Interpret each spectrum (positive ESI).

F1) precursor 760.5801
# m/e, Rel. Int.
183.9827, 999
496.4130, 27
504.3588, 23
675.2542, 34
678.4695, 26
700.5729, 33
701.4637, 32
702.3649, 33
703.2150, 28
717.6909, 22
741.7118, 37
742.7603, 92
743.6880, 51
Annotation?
Ion formula probably C42H83NO8P+. This scan alone may not settle the call. Much of the strong signal is not assigned to this ion. RT 81.8 min.

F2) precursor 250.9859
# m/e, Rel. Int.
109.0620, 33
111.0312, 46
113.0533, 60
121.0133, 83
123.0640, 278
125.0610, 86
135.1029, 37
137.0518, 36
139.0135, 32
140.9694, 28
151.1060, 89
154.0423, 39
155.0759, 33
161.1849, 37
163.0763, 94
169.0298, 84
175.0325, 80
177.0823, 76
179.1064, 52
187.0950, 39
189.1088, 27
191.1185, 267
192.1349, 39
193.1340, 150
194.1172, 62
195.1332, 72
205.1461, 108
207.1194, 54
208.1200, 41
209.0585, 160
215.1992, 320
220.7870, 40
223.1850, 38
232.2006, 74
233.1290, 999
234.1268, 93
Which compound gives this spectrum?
Reads as inorganic or metal-containing ion. This scan alone may not settle the call. Confidence 0.78. RT 81.8 min.

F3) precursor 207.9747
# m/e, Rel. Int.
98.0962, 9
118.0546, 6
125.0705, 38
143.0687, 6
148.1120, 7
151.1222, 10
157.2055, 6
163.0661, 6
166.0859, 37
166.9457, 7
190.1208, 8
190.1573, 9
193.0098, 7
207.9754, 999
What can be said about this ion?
Unknown. RT 81.8 min.

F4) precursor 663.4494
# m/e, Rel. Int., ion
439.2020, 136, C26H32O4P+
495.2642, 999, C30H40O4P+
551.3262, 724, C34H48O4P+
607.3888, 190, C38H56O4P+ loss of C4H8
663.4538, 22, C42H64O4P+ (precursor)
What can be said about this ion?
[M+H]+ of C42H63O4P; best candidate, uncertain: Tris(2,4-di-tert-butylphenyl)phosphate, CC(C)(C)c1ccc(OP(=O)(Oc2ccc(C(C)(C)C)cc2C(C)(C)C)Oc2ccc(C(C)(C)C)cc2C(C)(C)C)c(C(C)(C)C)c1. Likely class: Organic phosphoric acids and derivatives. Confidence 0.54. RT 81.9 min.
Candidates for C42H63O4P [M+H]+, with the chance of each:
- 54% Tris(2,4-di-tert-butylphenyl)phosphate, CC(C)(C)c1ccc(OP(=O)(Oc2ccc(C(C)(C)C)cc2C(C)(C)C)Oc2ccc(C(C)(C)C)cc2C(C)(C)C)c(C(C)(C)C)c1
- 4% tris(3,5-ditert-butylphenyl) phosphate, CC(C)(C)c1cc(OP(=O)(Oc2cc(C(C)(C)C)cc(C(C)(C)C)c2)Oc2cc(C(C)(C)C)cc(C(C)(C)C)c2)cc(C(C)(C)C)c1
- 42% not listed

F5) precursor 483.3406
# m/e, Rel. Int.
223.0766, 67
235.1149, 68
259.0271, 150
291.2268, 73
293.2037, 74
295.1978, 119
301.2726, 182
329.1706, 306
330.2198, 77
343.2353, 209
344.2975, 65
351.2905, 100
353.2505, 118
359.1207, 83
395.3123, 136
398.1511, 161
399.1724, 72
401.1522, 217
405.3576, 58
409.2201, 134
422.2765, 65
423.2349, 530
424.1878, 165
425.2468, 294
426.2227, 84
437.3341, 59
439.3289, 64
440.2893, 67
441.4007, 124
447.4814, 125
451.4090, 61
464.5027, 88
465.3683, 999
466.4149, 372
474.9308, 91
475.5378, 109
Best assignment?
Ion formula probably C29H48NaO4+. This ion alone may not settle the call. RT 81.9 min.

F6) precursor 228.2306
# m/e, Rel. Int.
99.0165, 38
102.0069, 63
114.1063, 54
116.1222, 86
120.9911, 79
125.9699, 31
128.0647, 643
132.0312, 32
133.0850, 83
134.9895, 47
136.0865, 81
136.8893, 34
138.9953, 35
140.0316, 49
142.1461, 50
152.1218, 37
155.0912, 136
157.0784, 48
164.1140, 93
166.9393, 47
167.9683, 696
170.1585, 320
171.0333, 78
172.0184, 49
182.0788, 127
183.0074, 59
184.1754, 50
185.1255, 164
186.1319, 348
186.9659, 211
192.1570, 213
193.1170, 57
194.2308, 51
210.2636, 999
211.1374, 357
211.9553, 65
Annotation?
Ion formula probably C14H30NO+. Much of the strong signal is not assigned to this ion. RT 81.9 min.

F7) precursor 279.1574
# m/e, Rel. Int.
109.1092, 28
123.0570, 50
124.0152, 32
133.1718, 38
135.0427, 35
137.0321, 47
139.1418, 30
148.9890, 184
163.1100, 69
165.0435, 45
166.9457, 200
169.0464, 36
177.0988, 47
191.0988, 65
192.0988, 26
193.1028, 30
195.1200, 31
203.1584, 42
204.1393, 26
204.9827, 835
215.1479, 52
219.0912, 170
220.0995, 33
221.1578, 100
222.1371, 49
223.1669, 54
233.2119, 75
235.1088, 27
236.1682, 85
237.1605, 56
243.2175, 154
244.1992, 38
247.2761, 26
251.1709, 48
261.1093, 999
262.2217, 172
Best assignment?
Ion formula probably C16H23O4+. This scan alone may not settle the call. Much of the strong signal is not assigned to this ion. RT 82.0 min.

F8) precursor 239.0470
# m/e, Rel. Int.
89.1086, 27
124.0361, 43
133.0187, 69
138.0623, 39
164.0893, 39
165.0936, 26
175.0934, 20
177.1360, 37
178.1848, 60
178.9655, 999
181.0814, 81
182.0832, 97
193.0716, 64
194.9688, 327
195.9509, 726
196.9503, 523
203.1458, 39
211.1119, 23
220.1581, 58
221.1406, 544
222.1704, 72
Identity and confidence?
Reads as inorganic or metal-containing ion. This scan alone may not settle the call. Confidence 0.77. RT 82.0 min.

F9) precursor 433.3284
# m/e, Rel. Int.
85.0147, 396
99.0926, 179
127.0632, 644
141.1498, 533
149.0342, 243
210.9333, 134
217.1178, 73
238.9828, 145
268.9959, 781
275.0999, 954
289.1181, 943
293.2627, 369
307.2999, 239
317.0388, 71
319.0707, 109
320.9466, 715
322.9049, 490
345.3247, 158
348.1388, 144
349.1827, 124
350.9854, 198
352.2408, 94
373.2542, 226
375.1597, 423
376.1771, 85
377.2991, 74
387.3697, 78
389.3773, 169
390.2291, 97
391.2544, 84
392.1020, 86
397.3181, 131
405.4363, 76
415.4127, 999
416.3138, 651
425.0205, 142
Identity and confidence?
Ion formula probably C27H45O4+. This scan alone may not settle the call. Much of the strong signal is not assigned to this ion. RT 82.0 min.

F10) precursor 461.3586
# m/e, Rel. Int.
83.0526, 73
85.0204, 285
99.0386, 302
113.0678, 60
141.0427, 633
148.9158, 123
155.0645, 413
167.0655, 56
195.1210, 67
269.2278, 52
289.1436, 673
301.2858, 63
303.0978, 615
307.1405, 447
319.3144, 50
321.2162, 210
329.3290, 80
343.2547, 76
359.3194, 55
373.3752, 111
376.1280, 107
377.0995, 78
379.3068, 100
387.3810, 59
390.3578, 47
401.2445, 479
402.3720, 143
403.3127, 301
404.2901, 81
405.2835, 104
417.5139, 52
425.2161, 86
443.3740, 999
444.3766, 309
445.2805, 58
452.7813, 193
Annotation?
Ion formula probably C29H49O4+. This scan alone may not settle the call. Much of the strong signal is not assigned to this ion. RT 82.2 min.

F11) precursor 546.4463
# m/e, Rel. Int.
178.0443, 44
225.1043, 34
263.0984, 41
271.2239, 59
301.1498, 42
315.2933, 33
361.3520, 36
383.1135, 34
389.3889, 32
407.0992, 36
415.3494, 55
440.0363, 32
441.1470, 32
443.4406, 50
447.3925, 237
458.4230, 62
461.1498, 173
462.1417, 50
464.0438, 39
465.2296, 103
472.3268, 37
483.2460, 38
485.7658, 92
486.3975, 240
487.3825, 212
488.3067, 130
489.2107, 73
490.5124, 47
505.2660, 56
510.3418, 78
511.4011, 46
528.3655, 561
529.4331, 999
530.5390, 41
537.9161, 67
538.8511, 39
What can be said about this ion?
Ion formula probably C34H60NO4+. This scan alone may not settle the call. RT 82.2 min.

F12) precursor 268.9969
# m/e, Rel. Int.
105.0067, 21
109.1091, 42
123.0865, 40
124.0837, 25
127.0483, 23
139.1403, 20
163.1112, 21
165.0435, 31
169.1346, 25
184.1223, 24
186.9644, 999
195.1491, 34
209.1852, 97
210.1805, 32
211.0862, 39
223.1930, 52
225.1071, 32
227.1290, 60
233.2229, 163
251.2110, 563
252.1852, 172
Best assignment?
Reads as salt cluster ion (C6H9O6Na4+). This scan alone may not settle the call. Confidence 0.95. RT 82.3 min.

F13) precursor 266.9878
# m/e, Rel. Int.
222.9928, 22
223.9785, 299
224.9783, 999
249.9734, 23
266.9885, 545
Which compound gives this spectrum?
Reads as inorganic or metal-containing ion. Confidence 0.80. RT 82.3 min.

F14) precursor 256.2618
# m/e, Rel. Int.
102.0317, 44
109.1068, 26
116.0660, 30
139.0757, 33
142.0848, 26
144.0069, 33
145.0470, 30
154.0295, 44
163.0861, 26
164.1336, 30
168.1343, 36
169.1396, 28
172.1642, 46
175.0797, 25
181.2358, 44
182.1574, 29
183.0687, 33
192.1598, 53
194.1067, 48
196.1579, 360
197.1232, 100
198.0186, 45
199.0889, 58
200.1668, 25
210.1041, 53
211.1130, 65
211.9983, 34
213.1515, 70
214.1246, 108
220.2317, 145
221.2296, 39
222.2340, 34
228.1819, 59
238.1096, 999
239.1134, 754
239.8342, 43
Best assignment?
Ion formula probably C16H34NO+. Much of the strong signal is not assigned to this ion. RT 82.3 min.

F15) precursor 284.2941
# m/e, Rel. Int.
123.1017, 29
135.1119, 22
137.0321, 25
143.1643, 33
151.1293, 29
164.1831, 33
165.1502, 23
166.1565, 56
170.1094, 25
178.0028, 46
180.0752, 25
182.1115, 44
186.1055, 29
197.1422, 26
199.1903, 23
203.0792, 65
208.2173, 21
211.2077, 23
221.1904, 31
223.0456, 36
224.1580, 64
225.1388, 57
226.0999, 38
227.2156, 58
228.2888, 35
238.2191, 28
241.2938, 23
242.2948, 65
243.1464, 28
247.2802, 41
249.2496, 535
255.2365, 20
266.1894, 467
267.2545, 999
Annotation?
Ion formula probably C18H38NO+. This scan alone may not settle the call. Much of the strong signal is not assigned to this ion. RT 82.4 min.

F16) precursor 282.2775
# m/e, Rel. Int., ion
95.0850, 74, C7H11+
97.0643, 36, C6H9O+
97.1006, 119, C7H13+
100.0752, 56, C5H10NO+
107.0851, 31, C8H11+
109.1007, 68, C8H13+
111.0801, 47, C7H11O+
111.1163, 90, C8H15+
114.0909, 97, C6H12NO+
121.1008, 72, C9H13+
123.1164, 51, C9H15+
125.0957, 46, C8H13O+
125.1321, 30, C9H17+
128.1066, 82, C7H14NO+
135.1165, 113, C10H15+
137.1322, 31, C10H17+
139.1114, 42, C9H15O+
142.1223, 60, C8H16NO+
149.1321, 101, C11H17+
151.1479, 27, C11H19+
153.1271, 31, C10H17O+
156.1379, 49, C9H18NO+
163.1477, 73, 
165.1634, 26, C12H21+
167.1424, 25, C11H19O+
170.1535, 39, C10H20NO+
177.1632, 52, 
181.1584, 21, C12H21O+
184.1691, 40, C11H22NO+ loss of C7H14
191.1790, 40, 
198.1848, 31, C12H24NO+ loss of C6H12
212.2004, 37, C13H26NO+ loss of C5H10
226.2159, 33, C14H28NO+ loss of C4H8
247.2413, 363, C18H31+ loss of H2O + NH3
265.2520, 323, C18H33O+ loss of NH3
282.2781, 999, C18H36NO+ (precursor)
What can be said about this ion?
A weak lead: FA 18:1 amide, C18H35NO, [M+H]+. Confidence 0.61. RT 82.6 min.

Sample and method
Sample origin: Homo sapiens
Acquired on: LTQ Orbitrap Velos
Treatment: MERS-CoV delta35 mutant infection
Method: lipidomics, positive mode
Time: 12 hours
Material: Calu-3 2B4 cells
Study: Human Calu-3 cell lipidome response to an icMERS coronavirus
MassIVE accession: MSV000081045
